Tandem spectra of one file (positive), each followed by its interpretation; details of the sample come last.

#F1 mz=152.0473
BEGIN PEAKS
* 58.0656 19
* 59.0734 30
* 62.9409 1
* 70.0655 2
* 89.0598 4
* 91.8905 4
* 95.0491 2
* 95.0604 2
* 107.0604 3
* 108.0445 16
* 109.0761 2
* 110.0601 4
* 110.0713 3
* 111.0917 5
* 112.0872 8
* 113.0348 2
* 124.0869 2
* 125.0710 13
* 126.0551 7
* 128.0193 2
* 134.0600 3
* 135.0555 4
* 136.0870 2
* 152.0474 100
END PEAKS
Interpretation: The ion is C6H11KNO+. Another ion of the same compound would help confirm this. RT 404 s.

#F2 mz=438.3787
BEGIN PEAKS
* 53.9025 3
* 54.9466 4
* 57.0704 7 "C4H9+"
* 89.0598 100
* 89.9840 4
* 91.8902 5
* 91.8927 11
* 103.0819 5
* 114.0779 5
* 133.0859 79
* 134.0894 9
* 149.1222 6
* 176.0909 4
* 177.1122 12
* 230.1501 5
* 239.1490 84 "C10H23O6+"
* 240.1524 14
* 246.8169 5
* 273.8561 5
* 283.1124 5
END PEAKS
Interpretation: Likely formula C23H48O6 ([M+NH4]+, ion C23H52NO6+). Class: Organooxygen compounds. This scan alone may not settle the call. (p = 0.88). RT 407 s.
Ranked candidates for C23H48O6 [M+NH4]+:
  2-[2-[2-[2-(2-tridecoxyethoxy)ethoxy]ethoxy]ethoxy]ethanol, CCCCCCCCCCCCCOCCOCCOCCOCCOCCO, p=15%
  CCCCCCCCCCCC(C)OCCOCCOCCOCCOCCO (in silico), p=11%
  other, p=74%

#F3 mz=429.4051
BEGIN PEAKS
* 55.0546 5 "C4H7+"
* 57.0704 7 "C4H9+"
* 69.0702 13 "C5H9+"
* 81.0700 8 "C6H9+"
* 83.0857 10 "C6H11+"
* 90.9766 12
* 91.8916 8
* 95.0857 12 "C7H11+"
* 97.1012 10 "C7H13+"
* 101.9398 5
* 103.8570 4
* 106.9150 4
* 107.0855 5 "C8H11+"
* 109.1010 6 "C8H13+"
* 125.1328 4 "C9H17+"
* 146.1587 5
* 158.9641 7
* 226.9515 10
* 289.8974 4
* 303.3061 5 "C22H39+"
* 321.3149 7 "C22H41O+"
* 323.7925 4
* 327.8758 4
* 338.3418 100 "C22H44NO+"
* 339.3453 27
* 379.3245 5
END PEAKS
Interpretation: The ion is C25H53N2O3+. This scan alone may not settle the call. (p = 0.95). RT 409 s.

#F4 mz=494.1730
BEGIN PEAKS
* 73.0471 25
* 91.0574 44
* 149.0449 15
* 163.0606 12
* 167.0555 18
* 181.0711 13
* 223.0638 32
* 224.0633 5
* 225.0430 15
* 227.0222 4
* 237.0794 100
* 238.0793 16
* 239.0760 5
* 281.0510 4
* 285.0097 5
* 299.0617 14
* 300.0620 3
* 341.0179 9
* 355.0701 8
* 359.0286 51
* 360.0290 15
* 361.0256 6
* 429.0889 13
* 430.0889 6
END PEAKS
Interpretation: Reads as siloxane background ion. (p = 0.95). RT 414 s.

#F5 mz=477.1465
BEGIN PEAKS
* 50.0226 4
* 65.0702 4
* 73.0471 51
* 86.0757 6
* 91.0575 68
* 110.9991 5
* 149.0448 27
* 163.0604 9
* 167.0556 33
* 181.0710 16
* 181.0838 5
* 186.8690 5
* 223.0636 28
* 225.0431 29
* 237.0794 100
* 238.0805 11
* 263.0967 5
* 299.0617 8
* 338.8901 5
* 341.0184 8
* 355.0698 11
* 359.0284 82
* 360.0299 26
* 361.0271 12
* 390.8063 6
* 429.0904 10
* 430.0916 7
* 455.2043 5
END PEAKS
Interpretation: Reads as siloxane background ion. (p = 0.95). RT 414 s.

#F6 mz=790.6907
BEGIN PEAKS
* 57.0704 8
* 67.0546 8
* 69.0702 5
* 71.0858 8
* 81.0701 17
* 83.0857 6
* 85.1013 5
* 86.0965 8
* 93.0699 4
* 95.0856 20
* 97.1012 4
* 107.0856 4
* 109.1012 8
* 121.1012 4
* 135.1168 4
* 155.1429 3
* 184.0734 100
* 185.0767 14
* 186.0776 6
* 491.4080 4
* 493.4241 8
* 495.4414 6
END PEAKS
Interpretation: Fragments with one fitting formula: 109.1012 C8H13+, 95.0856 C7H11+, 86.0965 C5H12N+, 83.0857 C6H11+, 81.0701 C6H9+, 71.0858 C5H11+, 67.0546 C5H7+, 57.0704 C4H9+. RT 415 s.

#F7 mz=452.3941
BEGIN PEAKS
* 51.9939 4
* 66.9551 5
* 71.0860 5 "C5H11+"
* 80.9597 6
* 85.1014 6 "C6H13+"
* 89.0598 100
* 91.8915 12
* 97.9737 5
* 133.0859 69
* 177.1122 14
* 239.1491 83 "C10H23O6+"
* 240.1525 7
* 402.9049 6
END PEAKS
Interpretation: [M+NH4]+ of C24H50O6; probably CCCCCCCCCCCCCCOCCOCCOCCOCCOCCO or a near isomer. (p = 0.73). RT 420 s.
Ranked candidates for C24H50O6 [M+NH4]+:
  CCCCCCCCCCCCCCOCCOCCOCCOCCOCCO, p=73%
  other, p=27%

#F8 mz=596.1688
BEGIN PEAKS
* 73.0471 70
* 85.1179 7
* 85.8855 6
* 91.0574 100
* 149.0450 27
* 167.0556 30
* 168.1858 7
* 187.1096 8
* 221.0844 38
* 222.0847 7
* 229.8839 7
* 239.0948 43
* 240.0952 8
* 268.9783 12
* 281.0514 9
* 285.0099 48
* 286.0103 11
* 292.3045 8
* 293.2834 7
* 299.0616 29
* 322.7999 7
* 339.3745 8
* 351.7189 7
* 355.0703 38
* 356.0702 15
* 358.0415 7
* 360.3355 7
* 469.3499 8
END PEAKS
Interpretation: Reads as siloxane background ion. (p = 0.95). RT 423 s.

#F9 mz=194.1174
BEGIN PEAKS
* 58.0656 29 "C3H8N+"
* 58.0669 6
* 59.0496 6 "C3H7O+"
* 60.0449 12 "C2H6NO+"
* 70.0655 6 "C4H8N+"
* 73.0286 7 "C3H5O2+"
* 79.9141 6
* 89.0597 33
* 111.0916 11
* 112.0870 7
* 113.0819 7
* 121.9960 6
* 122.0968 6 "C8H12N+"
* 135.0441 66 "C8H7O2+"
* 135.1169 32 "C10H15+"
* 136.0869 11
* 147.8209 6
* 149.0824 14
* 150.0913 7 "C9H12NO+"
* 151.0978 7
* 153.1136 9
* 154.1082 7
* 178.1091 8
* 183.0177 6
* 191.1292 6
* 194.1176 100 "C11H16NO2+ precursor"
END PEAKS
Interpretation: Likely formula C11H15NO2 ([M+H]+, ion C11H16NO2+). (p = 0.87). RT 423 s.

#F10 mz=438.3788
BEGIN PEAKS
* 55.9078 4
* 72.9720 5
* 83.9642 7
* 89.0598 100
* 133.0859 60
* 151.0966 10 "C6H15O4+"
* 166.8075 5
* 227.8540 5
* 236.8803 8
* 239.1490 82 "C10H23O6+"
* 240.1521 10
* 351.3419 6
* 377.3658 6
* 387.8640 7
END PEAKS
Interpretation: Likely formula C23H48O6 ([M+NH4]+, ion C23H52NO6+). Class: Organooxygen compounds. (p = 0.88). RT 430 s.
Ranked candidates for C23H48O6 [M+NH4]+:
  2-[2-[2-[2-(2-tridecoxyethoxy)ethoxy]ethoxy]ethoxy]ethanol, CCCCCCCCCCCCCOCCOCCOCCOCCOCCO, p=13%
  CCCCCCCCCCCC(C)OCCOCCOCCOCCOCCO (in silico), p=8%
  CCCCCCCC(CCCCC)OCCOCCOCCOCCOCCO, p=3%
  other, p=76%

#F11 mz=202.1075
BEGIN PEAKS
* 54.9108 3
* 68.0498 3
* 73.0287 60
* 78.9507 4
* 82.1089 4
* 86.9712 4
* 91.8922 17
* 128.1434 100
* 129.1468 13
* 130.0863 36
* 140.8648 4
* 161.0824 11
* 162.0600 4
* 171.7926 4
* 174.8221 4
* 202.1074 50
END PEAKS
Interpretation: The ion is C9H16NO4+. This scan alone may not settle the call. RT 430 s.

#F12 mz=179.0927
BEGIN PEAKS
* 56.0136 8 "C2H2NO+"
* 59.0609 5 "C2H7N2+"
* 68.0499 12 "C4H6N+"
* 69.0451 8 "C3H5N2+"
* 73.0288 8
* 91.8922 11
* 95.0604 29 "C5H7N2+"
* 96.0556 9 "C4H6N3+"
* 97.0397 10 "C4H5N2O+"
* 97.0761 15 "C5H9N2+"
* 98.0712 5 "C4H8N3+"
* 99.0554 10 "C4H7N2O+"
* 108.0808 9 "C7H10N+"
* 109.0761 6 "C6H9N2+"
* 110.0714 13 "C5H8N3+"
* 112.0870 6 "C5H10N3+"
* 119.0492 5
* 122.0714 7 "C6H8N3+"
* 124.0870 8 "C6H10N3+"
* 134.0712 6 "C7H8N3+"
* 136.0869 21 "C7H10N3+"
* 137.0823 100 "C6H9N4+"
* 138.0855 8
* 138.1025 10
* 139.0978 18
* 151.0977 5 "C7H11N4+"
* 161.0821 8 "C8H9N4+"
* 179.0929 20 "C8H11N4O+ precursor"
END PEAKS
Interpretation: Likely formula C8H10N4O ([M+H]+, ion C8H11N4O+). (p = 0.78). RT 432 s.
Ranked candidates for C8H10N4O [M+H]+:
  N-[(Z)-1-pyrazin-2-ylethylideneamino]acetamide, CC(=O)NN=C(C)c1cnccn1, p=10%
  other, p=90%

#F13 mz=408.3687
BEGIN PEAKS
* 55.0303 5
* 57.0703 5 "C4H9+"
* 61.0819 6
* 89.0598 75
* 90.0632 6
* 101.0601 8 "C5H9O2+"
* 103.8718 7
* 107.0704 9 "C4H11O3+"
* 133.0859 41
* 134.9141 6
* 177.1122 9
* 195.1227 100 "C8H19O5+"
* 196.1263 7
* 197.0976 7
* 222.1074 6
* 260.7423 7
* 279.0754 6
END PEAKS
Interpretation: Likely formula C22H46O5 ([M+NH4]+, ion C22H50NO5+). (p = 0.82). RT 433 s.
Ranked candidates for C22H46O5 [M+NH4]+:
  2-[2-[2-(2-tetradecoxyethoxy)ethoxy]ethoxy]ethanol, CCCCCCCCCCCCCCOCCOCCOCCOCCO, p=30%
  CCCCCCCCCCCCC(C)OCCOCCOCCOCCO (in silico), p=3%
  other, p=67%

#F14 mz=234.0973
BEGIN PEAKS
* 73.0287 100 "C3H5O2+"
* 74.0321 4
* 91.8928 3
* 116.0706 5 "C5H10NO2+"
* 188.0918 42 "C8H14NO4+"
* 189.0951 4
* 234.0974 22 "C9H16NO6+ precursor"
END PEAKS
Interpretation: Likely formula C9H15NO6 ([M+H]+, ion C9H16NO6+). Class: Carboxylic acids and derivatives. This scan alone may not settle the call. (p = 0.81). RT 438 s.
Ranked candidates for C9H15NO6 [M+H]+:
  2-[bis(2-formyloxyethyl)amino]ethyl formate, O=COCCN(CCOC=O)CCOC=O, p=41%
  3-[bis(2-formyloxyethyl)amino]propanoic acid, O=COCCN(CCOC=O)CCC(=O)O, p=4%
  other, p=55%

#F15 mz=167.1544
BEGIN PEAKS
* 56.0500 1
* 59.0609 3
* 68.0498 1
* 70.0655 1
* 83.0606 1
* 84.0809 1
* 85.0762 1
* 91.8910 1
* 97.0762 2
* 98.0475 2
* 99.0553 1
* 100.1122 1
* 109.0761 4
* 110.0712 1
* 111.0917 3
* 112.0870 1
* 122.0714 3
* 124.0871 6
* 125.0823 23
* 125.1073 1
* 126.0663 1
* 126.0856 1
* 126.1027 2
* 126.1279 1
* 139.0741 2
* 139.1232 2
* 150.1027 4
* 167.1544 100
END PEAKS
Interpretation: Tentative composition C10H19N2+. This scan alone may not settle the call. RT 442 s.

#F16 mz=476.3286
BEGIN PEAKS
* 57.0704 9 "C4H9+"
* 58.0299 3
* 69.9584 3
* 70.0353 4
* 91.8917 9
* 97.0647 4
* 127.9811 4
* 235.0523 18 "C12H12O3P+"
* 283.1566 5
* 291.1147 45 "C16H20O3P+"
* 292.1169 8
* 325.4008 4
* 347.1774 100 "C20H28O3P+"
* 348.1805 21
* 355.9496 5
* 387.4222 4
* 403.2404 33 "C24H36O3P+"
* 404.2437 11
* 459.3044 9 "C28H44O3P+"
END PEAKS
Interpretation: Tentatively bis(2,4-ditert-butylphenyl) hydrogen phosphite, CC(C)(C)c1ccc(OP(O)Oc2ccc(C(C)(C)C)cc2C(C)(C)C)c(C(C)(C)C)c1 (C28H43O3P, [M+NH4]+). (p = 0.58). RT 442 s.
Ranked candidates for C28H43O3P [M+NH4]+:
  bis(2,4-ditert-butylphenyl) hydrogen phosphite, CC(C)(C)c1ccc(OP(O)Oc2ccc(C(C)(C)C)cc2C(C)(C)C)c(C(C)(C)C)c1, p=58%
  other, p=42%

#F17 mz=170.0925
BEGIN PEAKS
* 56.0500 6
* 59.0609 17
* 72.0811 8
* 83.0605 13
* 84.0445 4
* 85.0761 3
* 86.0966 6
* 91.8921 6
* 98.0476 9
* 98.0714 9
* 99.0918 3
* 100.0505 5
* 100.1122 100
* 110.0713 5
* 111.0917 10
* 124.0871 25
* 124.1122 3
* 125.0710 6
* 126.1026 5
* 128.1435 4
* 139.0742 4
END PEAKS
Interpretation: Likely formula C7H11N3O2 ([M+H]+, ion C7H12N3O2+). Much of the strong signal is not assigned to this ion. RT 445 s.

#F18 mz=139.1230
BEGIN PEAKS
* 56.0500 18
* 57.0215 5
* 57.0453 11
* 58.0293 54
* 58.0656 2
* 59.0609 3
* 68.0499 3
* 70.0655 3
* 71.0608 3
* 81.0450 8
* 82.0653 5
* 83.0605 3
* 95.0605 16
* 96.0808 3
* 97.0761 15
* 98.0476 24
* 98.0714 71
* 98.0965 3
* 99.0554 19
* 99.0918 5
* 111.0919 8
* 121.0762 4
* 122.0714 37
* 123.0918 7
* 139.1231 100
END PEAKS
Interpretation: Tentative composition C8H15N2+. This spectrum alone may not be enough to confirm it. Much of the strong signal is not assigned to this ion. RT 446 s.

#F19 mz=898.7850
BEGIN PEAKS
* 55.0548 21 "C4H7+"
* 57.0704 17 "C4H9+"
* 67.0546 82 "C5H7+"
* 69.0703 41 "C5H9+"
* 71.0859 10 "C5H11+"
* 79.0545 24 "C6H7+"
* 81.0701 100 "C6H9+"
* 82.0734 8
* 83.0857 33 "C6H11+"
* 91.0543 14 "C7H7+"
* 93.0700 39 "C7H9+"
* 95.0856 93 "C7H11+"
* 97.1013 24 "C7H13+"
* 105.0700 14 "C8H9+"
* 107.0856 27 "C8H11+"
* 109.1013 55 "C8H13+"
* 119.0856 15 "C9H11+"
* 121.1012 44 "C9H13+"
* 123.1169 20 "C9H15+"
* 133.1012 15 "C10H13+"
* 135.1169 23 "C10H15+"
* 147.1169 10 "C11H15+"
* 149.1326 17 "C11H17+"
* 161.1326 9 "C12H17+"
* 175.1486 8 "C13H19+"
* 263.2371 13 "C18H31O+"
* 599.5023 8 "C39H67O4+"
* 601.5197 14 "C39H69O4+"
END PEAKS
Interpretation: Tentative composition C57H104NO6+. RT 449 s.

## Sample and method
MS platform: Q Exactive
Sample: run type: blank; method: solvent blank
